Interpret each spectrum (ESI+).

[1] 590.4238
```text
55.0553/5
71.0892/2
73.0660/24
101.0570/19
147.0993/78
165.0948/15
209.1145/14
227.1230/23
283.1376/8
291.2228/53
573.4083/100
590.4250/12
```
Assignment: Composition C31H60NO9+; not identified further. This scan alone may not settle the call. Some main peaks are unassigned, so the spectrum may be mixed. Observed at 1846 s.

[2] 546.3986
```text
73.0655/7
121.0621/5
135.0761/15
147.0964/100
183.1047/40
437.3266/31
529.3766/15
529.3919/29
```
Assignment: Losses from the precursor: NH3 to 529.3766. Fragments with one fitting formula: 73.0655 C4H9O+. Observed at 1849 s.

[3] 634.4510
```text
55.0592/4
71.0886/4
73.0659/18 <C4H9O+>
101.0584/8
121.0644/3
147.1026/60 <C7H15O3+>
149.0817/6 <C6H13O4+>
227.1205/12
247.2094/3
247.2231/2
271.1462/6
271.1588/15 <C17H21NO2+•>
327.1641/2
327.1858/5
335.2603/14 <C21H35O3+>
397.2780/20 <C19H41O8+>
397.2991/5
453.3088/11 <C22H45O9+>
617.4196/100
617.4470/22
634.4570/58 <C33H64NO10+ precursor>
```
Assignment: Likely formula C33H60O10 ([M+NH4]+, ion C33H64NO10+). Estimated probability 0.90. Observed at 1850 s.

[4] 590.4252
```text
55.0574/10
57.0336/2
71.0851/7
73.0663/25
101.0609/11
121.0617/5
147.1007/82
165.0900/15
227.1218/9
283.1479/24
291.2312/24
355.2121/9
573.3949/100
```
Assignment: Fragments with one fitting formula: 101.0609 C5H9O2+, 71.0851 C5H11+. Observed at 1851 s.

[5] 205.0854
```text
56.9692/7
57.0734/16
65.0420/11
67.0547/3
77.0431/3
87.0459/27
91.0547/6 <C7H7+>
93.0363/7
93.0782/4
105.0703/2
107.0848/6 <C8H11+>
121.0296/12 <C7H5O2+>
149.0230/100 <C8H5O3+>
149.1353/4
```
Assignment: Composition C12H13O3+; not identified further. Class: Benzene and substituted derivatives. Estimated probability 0.98. Observed at 1855 s.
Possible structures for C12H14O4 [M+H-H2O]+ (probability): Monobutyl phthalate, CCCCOC(=O)c1ccccc1C(=O)O (0.30) | other (0.70)

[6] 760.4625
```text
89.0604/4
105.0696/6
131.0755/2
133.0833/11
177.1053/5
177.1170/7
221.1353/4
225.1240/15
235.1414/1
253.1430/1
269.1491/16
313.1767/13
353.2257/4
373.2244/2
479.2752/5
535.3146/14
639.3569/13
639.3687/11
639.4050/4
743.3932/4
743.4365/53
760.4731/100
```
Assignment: Losses from the precursor: NH3 to 743.4365. Fragments with one fitting formula: 105.0696 C8H9+, 89.0604 C4H9O2+. Observed at 1856 s.

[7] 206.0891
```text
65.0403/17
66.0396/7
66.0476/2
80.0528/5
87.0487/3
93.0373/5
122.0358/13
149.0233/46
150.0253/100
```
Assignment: Composition C12H13O3+; not identified further. What was isolated is the M+1 isotope of that ion. Observed at 1862 s.

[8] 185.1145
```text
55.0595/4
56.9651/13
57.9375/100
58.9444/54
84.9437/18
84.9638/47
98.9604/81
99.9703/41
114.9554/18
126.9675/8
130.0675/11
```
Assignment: Likely inorganic or metal-containing ion. Estimated probability 0.80. Observed at 1870 s.

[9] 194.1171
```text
51.0270/15
58.0667/14
77.0388/47 <C6H5+>
79.0578/18
107.0488/100 <C7H7O+>
134.8941/2
135.0431/90
152.0673/4
191.0707/5
194.1185/48 <C11H16NO2+ precursor>
```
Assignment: Tentative composition C11H16NO2+. This spectrum alone may not be enough to confirm it. Estimated probability 0.74. Observed at 1870 s.

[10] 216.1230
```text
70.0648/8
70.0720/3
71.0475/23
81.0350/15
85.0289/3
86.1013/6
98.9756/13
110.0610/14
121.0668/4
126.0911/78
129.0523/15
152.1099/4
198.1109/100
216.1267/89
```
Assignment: Fragments with one fitting formula: 110.0610 C6H8NO+, 70.0648 C4H8N+. Observed at 1870 s.

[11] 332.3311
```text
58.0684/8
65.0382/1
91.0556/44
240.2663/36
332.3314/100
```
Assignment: Tentative composition C23H42N+. This spectrum alone may not be enough to confirm it. Observed at 1870 s.

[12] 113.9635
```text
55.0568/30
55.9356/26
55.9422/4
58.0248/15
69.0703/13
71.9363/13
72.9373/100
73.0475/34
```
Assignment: Likely inorganic or metal-containing ion. Estimated probability 0.80. Observed at 1871 s.

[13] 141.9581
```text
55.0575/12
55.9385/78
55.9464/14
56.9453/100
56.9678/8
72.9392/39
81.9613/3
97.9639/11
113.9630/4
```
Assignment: Likely inorganic or metal-containing ion. Estimated probability 0.80. Observed at 1871 s.

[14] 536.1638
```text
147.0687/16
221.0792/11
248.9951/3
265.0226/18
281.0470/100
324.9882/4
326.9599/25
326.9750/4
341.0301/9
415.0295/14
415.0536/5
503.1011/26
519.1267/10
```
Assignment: Likely siloxane background ion. Estimated probability 0.95. Observed at 1872 s.

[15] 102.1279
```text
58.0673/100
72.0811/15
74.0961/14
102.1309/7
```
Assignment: Composition C6H16N+; not identified further. This scan alone may not settle the call. Some main peaks are unassigned, so the spectrum may be mixed. Observed at 1872 s.

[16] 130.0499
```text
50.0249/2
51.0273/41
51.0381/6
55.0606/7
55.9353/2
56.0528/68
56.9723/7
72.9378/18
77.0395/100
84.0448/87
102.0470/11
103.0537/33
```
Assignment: Composition C5H8NO3+; not identified further. Observed at 1872 s.

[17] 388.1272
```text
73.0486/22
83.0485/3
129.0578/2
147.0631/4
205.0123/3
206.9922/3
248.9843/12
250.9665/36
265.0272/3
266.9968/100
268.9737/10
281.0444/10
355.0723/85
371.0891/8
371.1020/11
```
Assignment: Likely siloxane background ion. Estimated probability 0.95. Observed at 1874 s.

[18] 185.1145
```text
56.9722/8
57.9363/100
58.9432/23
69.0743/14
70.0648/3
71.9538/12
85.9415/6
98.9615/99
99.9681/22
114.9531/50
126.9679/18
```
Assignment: Likely inorganic or metal-containing ion. Estimated probability 0.80. Observed at 1874 s.

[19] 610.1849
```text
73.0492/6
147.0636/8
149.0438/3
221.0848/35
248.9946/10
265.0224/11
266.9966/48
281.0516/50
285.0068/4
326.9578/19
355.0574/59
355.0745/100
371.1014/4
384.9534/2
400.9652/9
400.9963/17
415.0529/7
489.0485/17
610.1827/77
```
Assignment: Likely siloxane background ion. This scan alone may not settle the call. Estimated probability 0.93. Observed at 1875 s.

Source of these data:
Source given for the study: vinegar
Mass spectrometer: Agilent 5977B,  TripleTOF5600
Run details: material: commercial vinegar
Project: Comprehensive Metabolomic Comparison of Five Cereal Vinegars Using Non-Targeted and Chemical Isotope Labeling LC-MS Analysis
Keywords: GC-MS, LC-MS
Repository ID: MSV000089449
